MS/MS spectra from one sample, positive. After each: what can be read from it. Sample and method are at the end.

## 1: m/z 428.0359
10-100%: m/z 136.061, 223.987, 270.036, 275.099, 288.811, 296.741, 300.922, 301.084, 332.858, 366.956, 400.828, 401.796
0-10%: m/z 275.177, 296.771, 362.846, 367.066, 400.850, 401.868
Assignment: Ion formula probably C10H16N5O10P2+. Much of the strong signal is not assigned to this ion. Retention time: 488 s.

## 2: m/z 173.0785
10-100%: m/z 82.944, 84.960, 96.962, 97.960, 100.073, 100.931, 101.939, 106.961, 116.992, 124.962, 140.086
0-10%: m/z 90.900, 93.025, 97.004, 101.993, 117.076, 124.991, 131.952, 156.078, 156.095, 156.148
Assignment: Reads as inorganic or metal-containing ion. This scan alone may not settle the call. Estimated probability 0.78. Retention time: 491 s.

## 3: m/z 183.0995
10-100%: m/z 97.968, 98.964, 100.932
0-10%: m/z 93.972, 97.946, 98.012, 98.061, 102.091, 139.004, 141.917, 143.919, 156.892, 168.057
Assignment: Reads as inorganic or metal-containing ion. Estimated probability 0.80. Retention time: 491 s.

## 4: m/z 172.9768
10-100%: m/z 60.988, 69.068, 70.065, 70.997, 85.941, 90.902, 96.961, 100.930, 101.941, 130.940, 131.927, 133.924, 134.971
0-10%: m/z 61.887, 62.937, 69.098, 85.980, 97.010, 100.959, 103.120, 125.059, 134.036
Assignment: Reads as inorganic or metal-containing ion. Estimated probability 0.65. Retention time: 491 s.

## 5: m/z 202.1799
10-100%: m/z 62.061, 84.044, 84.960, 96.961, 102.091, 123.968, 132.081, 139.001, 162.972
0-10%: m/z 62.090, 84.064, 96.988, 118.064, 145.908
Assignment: Tentatively 4-Hydroxy-1-(2-hydroxyethyl)-2,2,6,6-tetramethylpiperidine, CC1(C)CC(O)CC(C)(C)N1CCO (C11H23NO2, [M+H]+). This scan alone may not settle the call. Estimated probability 0.56. Retention time: 491 s.
Fragment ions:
- 62.061: C2H8NO+
- 84.044: C4H6NO+
- 102.091: C5H12NO+
Ranked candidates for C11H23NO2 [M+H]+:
- 4-Hydroxy-1-(2-hydroxyethyl)-2,2,6,6-tetramethylpiperidine, CC1(C)CC(O)CC(C)(C)N1CCO: 0.56
- something else: 0.44

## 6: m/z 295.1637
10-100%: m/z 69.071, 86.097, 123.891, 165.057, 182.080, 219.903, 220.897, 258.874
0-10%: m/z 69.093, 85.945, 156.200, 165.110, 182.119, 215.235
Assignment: [M+H]+ of C15H22N2O4; a weak lead is Ile-Tyr, CCC(C)C(N)C(=O)NC(Cc1ccc(O)cc1)C(=O)O or something close to it. This scan alone may not settle the call. Estimated probability 0.69. Retention time: 491 s.
Fragment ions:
- 69.071: C5H9+
- 165.057: C12H7N+•
- 182.080: C9H12NO3+
Ranked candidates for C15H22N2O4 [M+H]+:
- H-Leu-Tyr-OH, CC(C)CC(N)C(=O)NC(Cc1ccc(O)cc1)C(=O)O: 0.27
- Ile-Tyr, CCC(C)C(N)C(=O)NC(Cc1ccc(O)cc1)C(=O)O: 0.11
- something else: 0.62

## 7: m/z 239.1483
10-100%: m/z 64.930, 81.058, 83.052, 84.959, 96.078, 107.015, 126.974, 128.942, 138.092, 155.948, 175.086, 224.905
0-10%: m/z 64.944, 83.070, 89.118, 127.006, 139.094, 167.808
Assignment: Ion formula probably C10H23O6+. This scan alone may not settle the call. Much of the strong signal is not assigned to this ion. Retention time: 493 s.

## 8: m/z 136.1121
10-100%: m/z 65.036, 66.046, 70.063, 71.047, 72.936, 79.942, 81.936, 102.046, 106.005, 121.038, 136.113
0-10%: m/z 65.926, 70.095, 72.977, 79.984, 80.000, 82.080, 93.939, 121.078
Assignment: Ion formula probably C9H14N+. Much of the strong signal is not assigned to this ion. Retention time: 494 s.

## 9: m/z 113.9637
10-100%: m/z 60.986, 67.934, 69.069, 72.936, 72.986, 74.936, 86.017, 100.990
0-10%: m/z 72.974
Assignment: Reads as inorganic or metal-containing ion. Estimated probability 0.65. Retention time: 494 s.

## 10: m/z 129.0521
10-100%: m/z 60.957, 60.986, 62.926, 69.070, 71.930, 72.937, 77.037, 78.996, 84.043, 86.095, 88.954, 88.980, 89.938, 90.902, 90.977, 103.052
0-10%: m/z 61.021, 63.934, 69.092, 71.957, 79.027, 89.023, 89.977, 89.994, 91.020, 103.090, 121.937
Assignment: Reads as inorganic or metal-containing ion. This scan alone may not settle the call. Estimated probability 0.77. Retention time: 497 s.

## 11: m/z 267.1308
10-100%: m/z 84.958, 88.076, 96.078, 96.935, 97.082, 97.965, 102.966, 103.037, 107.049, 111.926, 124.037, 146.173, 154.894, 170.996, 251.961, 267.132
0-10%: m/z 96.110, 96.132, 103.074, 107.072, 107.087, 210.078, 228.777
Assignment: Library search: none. No formula scored well. Low-mass fragments fit 88.076 C4H10NO+. Retention time: 497 s.

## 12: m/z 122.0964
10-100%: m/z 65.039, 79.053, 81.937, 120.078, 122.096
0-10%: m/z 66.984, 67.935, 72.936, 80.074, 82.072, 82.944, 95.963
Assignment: Ion formula probably C8H12N+. This scan alone may not settle the call. Retention time: 499 s.

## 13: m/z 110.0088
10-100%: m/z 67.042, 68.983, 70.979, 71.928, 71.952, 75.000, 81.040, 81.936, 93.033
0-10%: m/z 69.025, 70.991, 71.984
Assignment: Reads as inorganic or metal-containing ion. This scan alone may not settle the call. Estimated probability 0.78. Retention time: 499 s.

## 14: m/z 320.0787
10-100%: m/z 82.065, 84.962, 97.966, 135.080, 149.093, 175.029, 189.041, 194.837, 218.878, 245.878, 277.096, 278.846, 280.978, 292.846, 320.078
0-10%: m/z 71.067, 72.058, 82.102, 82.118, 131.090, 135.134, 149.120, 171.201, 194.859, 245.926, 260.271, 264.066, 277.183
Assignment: Ion formula probably C11H15N5NaO3S+. Another ion of the same compound would help confirm this. Much of the strong signal is not assigned to this ion. Retention time: 499 s.

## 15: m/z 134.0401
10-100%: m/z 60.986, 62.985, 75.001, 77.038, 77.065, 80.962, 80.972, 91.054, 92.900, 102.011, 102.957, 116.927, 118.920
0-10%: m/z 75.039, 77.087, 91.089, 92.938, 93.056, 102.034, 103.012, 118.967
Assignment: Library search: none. No formula scored well. Retention time: 499 s.

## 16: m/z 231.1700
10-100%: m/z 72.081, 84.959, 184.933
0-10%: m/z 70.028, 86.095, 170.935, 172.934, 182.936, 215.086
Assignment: Ion C11H23N2O3+, likely [M+H]+ of C11H22N2O3; structure open. Class: Carboxylic acids and derivatives. This scan alone may not settle the call. Estimated probability 0.83. Retention time: 502 s.
Fragment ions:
- 70.028: C3H4NO+
- 72.081: C4H10N+
Ranked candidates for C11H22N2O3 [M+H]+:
- Valylleucine, CC(C)CC(NC(=O)C(N)C(C)C)C(=O)O: 0.12
- ValylIsoleucine, CCC(C)C(NC(=O)C(N)C(C)C)C(=O)O: 0.05
- something else: 0.83

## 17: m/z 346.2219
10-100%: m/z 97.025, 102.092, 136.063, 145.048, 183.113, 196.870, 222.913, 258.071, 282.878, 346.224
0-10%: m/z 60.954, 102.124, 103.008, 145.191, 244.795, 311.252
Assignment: Composition C17H32NO6+; not identified further. This scan alone may not settle the call. Retention time: 502 s.

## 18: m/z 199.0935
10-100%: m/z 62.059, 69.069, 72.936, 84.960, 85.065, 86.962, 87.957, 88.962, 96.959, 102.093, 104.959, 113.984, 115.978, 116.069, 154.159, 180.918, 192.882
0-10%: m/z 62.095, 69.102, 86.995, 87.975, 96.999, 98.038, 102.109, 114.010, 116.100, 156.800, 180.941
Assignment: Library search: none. No formula scored well. Low-mass fragments fit 69.069 C5H9+. Retention time: 502 s.

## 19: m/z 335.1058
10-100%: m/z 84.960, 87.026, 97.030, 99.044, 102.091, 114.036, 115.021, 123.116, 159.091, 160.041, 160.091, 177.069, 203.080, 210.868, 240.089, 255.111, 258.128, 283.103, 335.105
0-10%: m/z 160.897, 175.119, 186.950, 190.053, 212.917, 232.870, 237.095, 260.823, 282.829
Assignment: Ion formula probably C16H19N2O4S+. Retention time: 505 s.

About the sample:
Sample origin: Homo sapiens
MS platform: 6540 Q-TOF LC/MS
Study design: Human MAIT cells from healthy donors were stimulated for 16 h with cytokines (IL-12/IL-18), anti-CD3/CD28 antibodies or both, and compared with unstimulated cells. The study asks how TCR-dependent and TCR-independent stimulation change the intracellular metabolome.
Time: 16 h
Material: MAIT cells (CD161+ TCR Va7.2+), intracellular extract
Treatment: unstimulated control
Data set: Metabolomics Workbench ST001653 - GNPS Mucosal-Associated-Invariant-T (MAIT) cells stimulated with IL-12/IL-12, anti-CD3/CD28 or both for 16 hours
